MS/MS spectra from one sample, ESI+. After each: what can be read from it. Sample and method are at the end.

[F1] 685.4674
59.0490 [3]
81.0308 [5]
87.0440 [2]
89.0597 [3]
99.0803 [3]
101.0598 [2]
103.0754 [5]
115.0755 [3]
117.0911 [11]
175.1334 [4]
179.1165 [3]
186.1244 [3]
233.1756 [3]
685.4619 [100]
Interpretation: By mass alone: 89.0597 C4H9O2+, 87.0440 C4H7O2+, 59.0490 C3H7O+. tR 3040 s.

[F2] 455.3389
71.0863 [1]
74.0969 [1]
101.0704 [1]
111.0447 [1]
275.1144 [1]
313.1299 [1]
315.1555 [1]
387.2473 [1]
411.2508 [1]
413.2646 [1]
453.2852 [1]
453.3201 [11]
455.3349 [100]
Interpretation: By mass alone: 101.0704 C4H9N2O+, 74.0969 C4H12N+, 71.0863 C5H11+. tR 3040 s.

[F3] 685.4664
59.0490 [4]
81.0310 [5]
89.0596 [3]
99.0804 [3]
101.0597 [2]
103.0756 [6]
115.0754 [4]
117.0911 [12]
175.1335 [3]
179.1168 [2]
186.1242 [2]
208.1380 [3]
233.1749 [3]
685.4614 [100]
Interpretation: By mass alone: 89.0596 C4H9O2+, 59.0490 C3H7O+. tR 3042 s.

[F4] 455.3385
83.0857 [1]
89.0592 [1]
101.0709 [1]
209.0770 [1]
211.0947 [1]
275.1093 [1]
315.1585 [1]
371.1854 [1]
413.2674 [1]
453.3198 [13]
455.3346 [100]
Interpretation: By mass alone: 101.0709 C4H9N2O+, 89.0592 C4H9O2+. Formula candidates: C22H43N6O4+ (72% of fragment height). tR 3042 s.

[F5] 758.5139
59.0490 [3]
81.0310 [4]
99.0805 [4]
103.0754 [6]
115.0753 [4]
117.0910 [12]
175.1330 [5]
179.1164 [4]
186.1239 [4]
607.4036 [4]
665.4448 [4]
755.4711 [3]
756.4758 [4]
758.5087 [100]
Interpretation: By mass alone: 59.0490 C3H7O+. Formula candidates: C40H72NO12+ (85% of fragment height). tR 3046 s.

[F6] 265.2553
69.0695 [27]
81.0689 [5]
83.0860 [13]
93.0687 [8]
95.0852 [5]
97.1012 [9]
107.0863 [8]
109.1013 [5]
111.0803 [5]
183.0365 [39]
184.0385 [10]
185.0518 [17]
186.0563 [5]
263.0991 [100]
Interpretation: Ion formula C18H33O+; adduct and structure open. Some main peaks are unassigned, so the spectrum may be mixed. tR 3048 s.

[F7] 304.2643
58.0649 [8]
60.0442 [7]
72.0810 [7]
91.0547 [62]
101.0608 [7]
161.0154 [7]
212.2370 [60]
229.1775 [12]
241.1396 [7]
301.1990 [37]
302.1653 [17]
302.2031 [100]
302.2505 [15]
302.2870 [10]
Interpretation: By mass alone: 101.0608 C5H9O2+, 91.0547 C7H7+, 72.0810 C4H10N+, 60.0442 C2H6NO+, 58.0649 C3H8N+. tR 3049 s.

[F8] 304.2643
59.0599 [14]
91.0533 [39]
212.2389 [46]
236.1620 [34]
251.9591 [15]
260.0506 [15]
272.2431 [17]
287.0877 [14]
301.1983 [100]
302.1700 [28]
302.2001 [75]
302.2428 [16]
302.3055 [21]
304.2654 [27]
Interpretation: Ion formula probably C20H34NO+. This spectrum alone may not be enough to confirm it. tR 3052 s.

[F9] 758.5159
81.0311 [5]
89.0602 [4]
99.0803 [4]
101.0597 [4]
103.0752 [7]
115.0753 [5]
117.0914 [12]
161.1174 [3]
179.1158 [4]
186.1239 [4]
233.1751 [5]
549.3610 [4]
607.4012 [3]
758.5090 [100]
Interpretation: By mass alone: 89.0602 C4H9O2+. tR 3053 s.

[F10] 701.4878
59.0491 [5] [C3H7O+]
81.0312 [7] [C3H6NaO+]
89.0596 [7] [C4H9O2+]
99.0806 [4] [C6H11O+]
103.0753 [10] [C5H11O2+]
117.0911 [11] [C6H13O2+]
175.1325 [5] [C9H19O3+]
233.1743 [4] [C12H25O4+]
389.2518 [5]
447.2937 [6]
505.3347 [5]
549.3612 [4]
563.3771 [4]
701.4821 [100] [C36H70NaO11+ precursor]
Interpretation: Ion formula probably C36H70NaO11+. This ion alone may not settle the call. tR 3054 s.

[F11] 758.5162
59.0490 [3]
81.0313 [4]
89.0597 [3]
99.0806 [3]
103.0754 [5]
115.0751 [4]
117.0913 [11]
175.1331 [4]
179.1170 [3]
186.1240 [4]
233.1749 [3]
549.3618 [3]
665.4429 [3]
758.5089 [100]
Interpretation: By mass alone: 89.0597 C4H9O2+, 59.0490 C3H7O+. tR 3054 s.

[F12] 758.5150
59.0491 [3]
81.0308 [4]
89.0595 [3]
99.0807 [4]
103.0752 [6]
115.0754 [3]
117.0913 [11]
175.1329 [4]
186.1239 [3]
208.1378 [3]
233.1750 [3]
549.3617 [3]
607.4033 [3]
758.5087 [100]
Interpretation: By mass alone: 89.0595 C4H9O2+, 59.0491 C3H7O+. Formula candidates: C40H72NO12+ (90% of fragment height). tR 3055 s.

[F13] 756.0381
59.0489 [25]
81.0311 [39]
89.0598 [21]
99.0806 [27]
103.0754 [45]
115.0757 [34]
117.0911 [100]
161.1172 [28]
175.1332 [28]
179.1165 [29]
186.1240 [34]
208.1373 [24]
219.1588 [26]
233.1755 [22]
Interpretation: By mass alone: 89.0598 C4H9O2+, 59.0489 C3H7O+. tR 3060 s.

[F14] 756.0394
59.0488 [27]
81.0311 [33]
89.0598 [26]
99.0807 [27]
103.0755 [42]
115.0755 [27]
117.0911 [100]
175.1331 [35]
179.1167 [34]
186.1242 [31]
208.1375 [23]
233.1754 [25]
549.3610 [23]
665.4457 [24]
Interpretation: By mass alone: 89.0598 C4H9O2+, 59.0488 C3H7O+. tR 3067 s.

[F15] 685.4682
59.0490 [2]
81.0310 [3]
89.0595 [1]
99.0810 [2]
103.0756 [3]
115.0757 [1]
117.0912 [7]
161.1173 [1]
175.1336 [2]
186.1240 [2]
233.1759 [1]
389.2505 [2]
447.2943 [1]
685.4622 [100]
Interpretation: By mass alone: 99.0810 C6H11O+, 89.0595 C4H9O2+, 59.0490 C3H7O+. tR 3067 s.

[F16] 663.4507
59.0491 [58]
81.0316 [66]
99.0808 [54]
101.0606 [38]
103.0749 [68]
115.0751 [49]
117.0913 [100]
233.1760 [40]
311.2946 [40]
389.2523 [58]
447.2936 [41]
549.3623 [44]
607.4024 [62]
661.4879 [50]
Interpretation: By mass alone: 101.0606 C5H9O2+, 59.0491 C3H7O+. tR 3071 s.

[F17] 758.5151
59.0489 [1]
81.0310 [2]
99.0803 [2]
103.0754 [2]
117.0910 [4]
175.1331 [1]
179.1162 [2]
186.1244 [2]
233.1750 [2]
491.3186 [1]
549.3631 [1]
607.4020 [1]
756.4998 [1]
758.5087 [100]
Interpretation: By mass alone: 59.0489 C3H7O+. tR 3074 s.

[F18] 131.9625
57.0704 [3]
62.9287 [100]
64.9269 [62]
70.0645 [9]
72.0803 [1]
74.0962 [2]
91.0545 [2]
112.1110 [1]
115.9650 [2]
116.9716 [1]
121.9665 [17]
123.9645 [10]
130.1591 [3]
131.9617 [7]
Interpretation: Likely inorganic or metal-containing ion. tR 3074 s.

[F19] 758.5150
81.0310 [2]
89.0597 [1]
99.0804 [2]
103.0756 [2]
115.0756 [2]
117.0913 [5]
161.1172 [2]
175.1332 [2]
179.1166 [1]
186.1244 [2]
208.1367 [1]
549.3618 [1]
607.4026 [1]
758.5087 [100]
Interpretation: By mass alone: 89.0597 C4H9O2+. tR 3075 s.

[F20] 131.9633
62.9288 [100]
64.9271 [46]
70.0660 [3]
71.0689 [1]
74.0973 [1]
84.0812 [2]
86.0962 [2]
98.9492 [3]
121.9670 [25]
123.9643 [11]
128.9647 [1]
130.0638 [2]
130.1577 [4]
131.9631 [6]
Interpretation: Likely inorganic or metal-containing ion. tR 3076 s.

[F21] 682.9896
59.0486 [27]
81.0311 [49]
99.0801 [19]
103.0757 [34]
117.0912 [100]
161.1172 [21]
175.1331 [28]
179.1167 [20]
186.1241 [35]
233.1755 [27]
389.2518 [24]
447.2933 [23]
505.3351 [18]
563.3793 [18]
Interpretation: By mass alone: 59.0486 C3H7O+. tR 3076 s.

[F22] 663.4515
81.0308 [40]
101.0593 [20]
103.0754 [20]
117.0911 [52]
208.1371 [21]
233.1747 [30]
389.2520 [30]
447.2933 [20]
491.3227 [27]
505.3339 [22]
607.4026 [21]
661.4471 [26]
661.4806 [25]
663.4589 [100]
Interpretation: Unassigned. tR 3077 s.

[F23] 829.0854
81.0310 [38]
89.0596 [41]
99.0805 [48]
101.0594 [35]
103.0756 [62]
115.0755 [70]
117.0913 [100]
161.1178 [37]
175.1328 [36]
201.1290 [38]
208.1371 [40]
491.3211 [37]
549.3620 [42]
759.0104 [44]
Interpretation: By mass alone: 161.1178 C8H17O3+, 89.0596 C4H9O2+. tR 3077 s.

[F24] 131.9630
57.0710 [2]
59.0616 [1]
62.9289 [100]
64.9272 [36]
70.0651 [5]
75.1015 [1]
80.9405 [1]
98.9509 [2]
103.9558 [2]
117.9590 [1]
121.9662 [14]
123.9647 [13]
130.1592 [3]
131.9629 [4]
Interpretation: Likely inorganic or metal-containing ion. tR 3079 s.

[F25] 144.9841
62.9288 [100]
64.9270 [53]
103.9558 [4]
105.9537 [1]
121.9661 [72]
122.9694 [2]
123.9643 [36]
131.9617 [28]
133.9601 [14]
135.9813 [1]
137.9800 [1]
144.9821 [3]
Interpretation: Likely inorganic or metal-containing ion. tR 3079 s.

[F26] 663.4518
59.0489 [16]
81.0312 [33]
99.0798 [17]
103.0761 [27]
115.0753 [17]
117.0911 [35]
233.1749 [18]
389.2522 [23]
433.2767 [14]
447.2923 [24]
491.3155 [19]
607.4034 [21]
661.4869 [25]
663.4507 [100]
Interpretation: By mass alone: 103.0761 C5H11O2+, 59.0489 C3H7O+. tR 3080 s.

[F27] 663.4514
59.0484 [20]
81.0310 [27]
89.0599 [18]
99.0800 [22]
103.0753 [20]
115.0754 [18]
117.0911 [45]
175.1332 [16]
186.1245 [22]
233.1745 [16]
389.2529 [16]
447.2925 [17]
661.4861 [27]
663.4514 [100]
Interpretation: By mass alone: 89.0599 C4H9O2+, 59.0484 C3H7O+. tR 3081 s.

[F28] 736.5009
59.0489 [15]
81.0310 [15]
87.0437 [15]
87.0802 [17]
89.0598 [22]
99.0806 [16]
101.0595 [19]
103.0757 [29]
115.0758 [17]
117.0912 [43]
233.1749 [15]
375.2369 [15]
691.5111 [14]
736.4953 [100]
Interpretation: By mass alone: 89.0598 C4H9O2+, 87.0437 C4H7O2+, 59.0489 C3H7O+. tR 3082 s.

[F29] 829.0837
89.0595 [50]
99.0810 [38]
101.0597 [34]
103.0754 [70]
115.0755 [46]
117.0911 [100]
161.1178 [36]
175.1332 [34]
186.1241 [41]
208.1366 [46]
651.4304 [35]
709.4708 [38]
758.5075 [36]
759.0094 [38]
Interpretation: By mass alone: 161.1178 C8H17O3+, 99.0810 C6H11O+, 89.0595 C4H9O2+. tR 3082 s.

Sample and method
Sample origin: Nocardia
Acquired on: maXis
Preparation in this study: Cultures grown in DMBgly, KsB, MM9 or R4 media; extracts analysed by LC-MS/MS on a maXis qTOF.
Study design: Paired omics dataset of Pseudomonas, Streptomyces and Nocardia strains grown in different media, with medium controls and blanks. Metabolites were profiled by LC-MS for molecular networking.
Strain: IFM0406
Medium: MM9
Data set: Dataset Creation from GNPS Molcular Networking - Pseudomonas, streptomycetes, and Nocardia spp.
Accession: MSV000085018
